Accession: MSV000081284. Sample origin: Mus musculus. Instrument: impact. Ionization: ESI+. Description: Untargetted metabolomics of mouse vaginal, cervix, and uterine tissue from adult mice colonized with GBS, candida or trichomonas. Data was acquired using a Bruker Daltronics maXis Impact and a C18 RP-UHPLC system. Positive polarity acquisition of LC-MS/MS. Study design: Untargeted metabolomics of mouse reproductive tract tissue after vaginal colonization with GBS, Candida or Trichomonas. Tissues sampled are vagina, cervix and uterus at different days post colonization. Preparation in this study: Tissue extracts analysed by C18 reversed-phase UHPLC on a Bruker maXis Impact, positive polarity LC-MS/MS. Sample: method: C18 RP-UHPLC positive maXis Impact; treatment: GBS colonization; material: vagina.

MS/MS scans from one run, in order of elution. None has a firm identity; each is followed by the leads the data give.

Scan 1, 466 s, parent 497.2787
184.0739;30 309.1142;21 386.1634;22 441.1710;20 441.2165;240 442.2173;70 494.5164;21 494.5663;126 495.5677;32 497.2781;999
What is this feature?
Tentatively Cc1c(C)c(S(=O)(=O)NC(N)=NCCCC(N)C(=O)OC(C)(C)C)c(C)c2c1OC(C)(C)CC2 (C24H40N4O5S, [M+H]+). A better scan would help confirm this.
Possible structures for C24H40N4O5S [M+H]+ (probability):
- Cc1c(C)c(S(=O)(=O)NC(N)=NCCCC(N)C(=O)OC(C)(C)C)c(C)c2c1OC(C)(C)CC2: 0.53
- something else: 0.47
Fragment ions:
- 497.2781 = precursor
- 441.2165 = C20H33N4O5S+ (C4H8 lost)

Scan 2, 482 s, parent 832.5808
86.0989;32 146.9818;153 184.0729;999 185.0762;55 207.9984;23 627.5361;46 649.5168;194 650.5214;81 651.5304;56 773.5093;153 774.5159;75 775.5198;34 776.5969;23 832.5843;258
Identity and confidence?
Best ion formula, uncertain: C46H84NNaO8P+.
Fragment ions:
- 832.5843 = precursor
- 773.5093 = C43H75NaO8P+ (C3H9N lost)
- 627.5361 = C41H71O4+
- 146.9818 = C2H5NaO4P+

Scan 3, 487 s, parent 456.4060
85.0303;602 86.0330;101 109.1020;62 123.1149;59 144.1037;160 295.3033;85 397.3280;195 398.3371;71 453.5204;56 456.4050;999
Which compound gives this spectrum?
The ion is C27H54NO4+. A better scan would help confirm this.

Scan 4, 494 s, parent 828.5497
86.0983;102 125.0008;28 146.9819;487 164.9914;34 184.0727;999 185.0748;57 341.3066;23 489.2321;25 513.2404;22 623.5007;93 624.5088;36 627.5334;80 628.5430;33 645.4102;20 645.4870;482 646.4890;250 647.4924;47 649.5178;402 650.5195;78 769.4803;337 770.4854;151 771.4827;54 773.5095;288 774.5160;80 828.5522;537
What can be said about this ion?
Best ion formula, uncertain: C46H80NNaO8P+.
Fragment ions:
- 828.5522 = precursor
- 769.4803 = C43H71NaO8P+ (C3H9N lost)
- 146.9819 = C2H5NaO4P+

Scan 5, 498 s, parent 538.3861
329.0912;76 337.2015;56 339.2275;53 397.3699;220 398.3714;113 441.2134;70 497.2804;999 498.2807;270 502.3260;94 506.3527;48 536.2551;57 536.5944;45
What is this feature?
Best ion formula, uncertain: C27H57NO7P+. Some main peaks are unassigned, so the spectrum may be mixed.

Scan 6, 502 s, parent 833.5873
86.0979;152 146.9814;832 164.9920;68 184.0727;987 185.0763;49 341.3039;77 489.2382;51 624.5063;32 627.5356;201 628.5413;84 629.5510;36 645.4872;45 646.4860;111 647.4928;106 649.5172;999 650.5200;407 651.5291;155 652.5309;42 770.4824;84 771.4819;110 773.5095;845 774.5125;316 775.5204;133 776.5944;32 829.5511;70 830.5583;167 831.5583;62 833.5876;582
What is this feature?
Best ion formula, uncertain: C46H84NNaO8P+. What was isolated is the M+1 isotope of that ion.

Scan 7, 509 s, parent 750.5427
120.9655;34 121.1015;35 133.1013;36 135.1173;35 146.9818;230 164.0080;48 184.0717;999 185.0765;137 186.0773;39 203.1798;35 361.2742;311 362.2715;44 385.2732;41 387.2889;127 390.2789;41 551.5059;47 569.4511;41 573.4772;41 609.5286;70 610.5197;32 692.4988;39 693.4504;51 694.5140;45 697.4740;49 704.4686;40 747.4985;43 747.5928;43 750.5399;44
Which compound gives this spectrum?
The ion is C43H77NO7P+. A better scan would help confirm this.

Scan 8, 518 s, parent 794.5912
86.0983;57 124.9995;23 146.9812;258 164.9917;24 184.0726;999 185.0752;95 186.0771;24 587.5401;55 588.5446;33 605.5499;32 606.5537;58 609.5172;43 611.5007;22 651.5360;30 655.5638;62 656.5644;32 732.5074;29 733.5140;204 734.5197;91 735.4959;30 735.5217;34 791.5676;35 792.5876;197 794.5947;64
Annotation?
Tentatively the lipid PC 34:0;O2 (C42H84NO10P, [M+H]+). A better scan would help confirm this.
Fragment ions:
- 587.5401 = C39H71O3+

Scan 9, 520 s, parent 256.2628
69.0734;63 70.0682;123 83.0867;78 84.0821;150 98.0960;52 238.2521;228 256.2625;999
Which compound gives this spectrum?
The ion is C16H34NO+. A better scan would help confirm this.

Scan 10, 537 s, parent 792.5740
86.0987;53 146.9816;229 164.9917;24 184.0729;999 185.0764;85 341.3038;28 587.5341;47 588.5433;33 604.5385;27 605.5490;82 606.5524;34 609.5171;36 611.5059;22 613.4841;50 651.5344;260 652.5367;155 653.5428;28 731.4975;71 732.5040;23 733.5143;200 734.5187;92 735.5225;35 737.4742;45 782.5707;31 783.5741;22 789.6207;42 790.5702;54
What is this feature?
Probably PC 34:1;O2, C42H82NO10P, as [M+H]+. A better scan would help confirm this.
Fragment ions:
- 651.5344 = C36H76O7P+ (C6H7NO3 lost)
- 613.4841 = C39H65O5+ (C3H18NO5P lost)
- 605.5490 = C39H73O4+ (C3H10NO6P lost)

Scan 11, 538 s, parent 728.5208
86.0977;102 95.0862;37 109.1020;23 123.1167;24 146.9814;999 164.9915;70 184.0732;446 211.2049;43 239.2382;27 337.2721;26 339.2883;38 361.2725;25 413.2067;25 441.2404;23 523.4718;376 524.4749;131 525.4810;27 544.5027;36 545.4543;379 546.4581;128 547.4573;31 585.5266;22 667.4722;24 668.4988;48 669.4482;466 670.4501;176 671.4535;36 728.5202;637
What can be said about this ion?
Likely formula C38H76NO8P ([M+Na]+, ion C38H76NNaO8P+).
Fragment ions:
- 728.5202 = precursor
- 669.4482 = C35H67NaO8P+ (C3H9N lost)
- 668.4988 = C36H72NNaO6P+ (C2H4O2 lost)
- 211.2049 = C14H27O+
- 164.9915 = C2H7NaO5P+
- 146.9814 = C2H5NaO4P+

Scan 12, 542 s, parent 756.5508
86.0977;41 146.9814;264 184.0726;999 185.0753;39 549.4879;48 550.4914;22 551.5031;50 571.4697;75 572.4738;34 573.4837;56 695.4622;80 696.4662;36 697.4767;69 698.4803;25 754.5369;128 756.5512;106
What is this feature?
Likely formula C42H78NO8P ([M+H]+, ion C42H79NO8P+).
Fragment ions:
- 756.5512 = precursor
- 571.4697 = C37H63O4+ (C5H16NO4P lost)
- 551.5031 = C35H67O4+
- 549.4879 = C35H65O4+

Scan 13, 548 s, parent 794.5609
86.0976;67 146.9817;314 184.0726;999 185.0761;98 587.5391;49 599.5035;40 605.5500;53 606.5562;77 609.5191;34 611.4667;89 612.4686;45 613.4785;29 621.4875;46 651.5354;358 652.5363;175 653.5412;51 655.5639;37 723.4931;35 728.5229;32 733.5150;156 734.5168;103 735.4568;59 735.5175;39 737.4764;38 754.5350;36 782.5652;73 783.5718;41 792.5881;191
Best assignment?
Best ion formula, uncertain: C45H79NO8P+. What was isolated is the M+2 isotope of that ion.

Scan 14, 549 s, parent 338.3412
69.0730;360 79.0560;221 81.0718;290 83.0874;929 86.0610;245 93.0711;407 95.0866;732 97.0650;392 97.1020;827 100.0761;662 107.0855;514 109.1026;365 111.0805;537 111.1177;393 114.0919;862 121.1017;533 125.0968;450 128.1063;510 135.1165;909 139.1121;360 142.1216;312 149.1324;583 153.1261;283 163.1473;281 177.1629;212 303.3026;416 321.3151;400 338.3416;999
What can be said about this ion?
The ion is C22H44NO+.
Fragment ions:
- 338.3416 = precursor
- 321.3151 = C22H41O+ (NH3 lost)
- 177.1629 = C13H21+ (C9H23NO lost)
- 163.1473 = C12H19+ (C10H25NO lost)
- 149.1324 = C11H17+ (C11H27NO lost)
- 139.1121 = C9H15O+ (C13H29N lost)
- 135.1165 = C10H15+
- 128.1063 = C7H14NO+
- 125.0968 = C8H13O+
- 121.1017 = C9H13+
- 114.0919 = C6H12NO+
- 111.1177 = C8H15+
- 111.0805 = C7H11O+
- 107.0855 = C8H11+
- 100.0761 = C5H10NO+
- 97.1020 = C7H13+
- 97.0650 = C6H9O+
- 86.0610 = C4H8NO+

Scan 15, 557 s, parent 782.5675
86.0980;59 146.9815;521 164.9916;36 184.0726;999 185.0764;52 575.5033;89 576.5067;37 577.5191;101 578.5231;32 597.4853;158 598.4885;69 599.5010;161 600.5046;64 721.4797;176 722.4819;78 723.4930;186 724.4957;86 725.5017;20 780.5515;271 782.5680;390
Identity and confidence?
Best ion formula, uncertain: C44H81NO8P+.
Fragment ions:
- 782.5680 = precursor
- 723.4930 = C41H72O8P+ (C3H9N lost)
- 599.5010 = C39H67O4+ (C5H14NO4P lost)
- 577.5191 = C37H69O4+
- 575.5033 = C37H67O4+

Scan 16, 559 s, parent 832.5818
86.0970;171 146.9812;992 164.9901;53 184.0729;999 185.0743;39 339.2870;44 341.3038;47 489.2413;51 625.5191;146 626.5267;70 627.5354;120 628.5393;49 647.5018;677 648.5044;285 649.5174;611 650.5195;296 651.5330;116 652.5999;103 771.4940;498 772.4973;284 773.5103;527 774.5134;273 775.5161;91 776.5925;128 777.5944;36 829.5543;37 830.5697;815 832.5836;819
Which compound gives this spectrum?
Probably PC 40:7, C48H82NO8P, as [M+H]+. A better scan would help confirm this.
Fragment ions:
- 832.5836 = precursor
- 776.5925 = C46H83NO6P+ (C2O2 lost)
- 773.5103 = C45H74O8P+ (C3H9N lost)
- 627.5354 = C41H71O4+
- 626.5267 = C37H73NO4P+
- 489.2413 = C27H38O6P+
- 341.3038 = C21H41O3+
- 86.0970 = C5H12N+

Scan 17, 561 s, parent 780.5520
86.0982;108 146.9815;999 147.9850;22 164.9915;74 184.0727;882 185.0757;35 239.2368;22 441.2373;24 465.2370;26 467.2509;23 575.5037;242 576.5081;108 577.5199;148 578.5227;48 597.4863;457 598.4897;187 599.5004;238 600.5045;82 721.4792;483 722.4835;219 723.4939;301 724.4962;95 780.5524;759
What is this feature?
Tentatively the lipid PC 34:2 (C42H80NO8P, [M+Na]+).
Fragment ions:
- 780.5524 = precursor
- 723.4939 = C39H73NaO8P+ (C3H7N lost)
- 721.4792 = C39H71NaO8P+ (C3H9N lost)
- 599.5004 = C37H68NaO4+ (C5H12NO4P lost)
- 577.5199 = C37H69O4+
- 164.9915 = C2H7NaO5P+
- 146.9815 = C2H5NaO4P+

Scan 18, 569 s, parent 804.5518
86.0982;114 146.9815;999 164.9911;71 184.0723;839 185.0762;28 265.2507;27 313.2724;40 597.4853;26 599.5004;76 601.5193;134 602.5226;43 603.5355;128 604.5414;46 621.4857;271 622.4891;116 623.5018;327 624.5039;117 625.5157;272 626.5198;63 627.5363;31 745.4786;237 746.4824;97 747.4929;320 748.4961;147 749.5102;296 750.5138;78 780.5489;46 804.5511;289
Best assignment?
Best ion formula, uncertain: C46H79NO8P+. A better scan would help confirm this.
Fragment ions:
- 804.5511 = precursor
- 749.5102 = C43H74O8P+ (C3H5N lost)
- 747.4929 = C43H72O8P+ (C3H7N lost)
- 745.4786 = C43H70O8P+ (C3H9N lost)
- 603.5355 = C39H71O4+
- 601.5193 = C39H69O4+
- 313.2724 = C19H37O3+

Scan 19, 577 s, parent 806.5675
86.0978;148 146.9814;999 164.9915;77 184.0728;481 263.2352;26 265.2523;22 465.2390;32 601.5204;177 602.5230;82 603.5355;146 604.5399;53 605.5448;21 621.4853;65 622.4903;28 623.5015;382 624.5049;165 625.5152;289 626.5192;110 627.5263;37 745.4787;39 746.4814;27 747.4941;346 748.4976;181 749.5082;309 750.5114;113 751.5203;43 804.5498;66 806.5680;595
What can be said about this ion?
The ion is C46H81NO8P+.
Fragment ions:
- 806.5680 = precursor
- 749.5082 = C43H74O8P+ (C3H7N lost)
- 747.4941 = C43H72O8P+ (C3H9N lost)
- 625.5152 = C34H74O7P+ (C12H7NO lost)
- 603.5355 = C39H71O4+
- 601.5204 = C39H69O4+
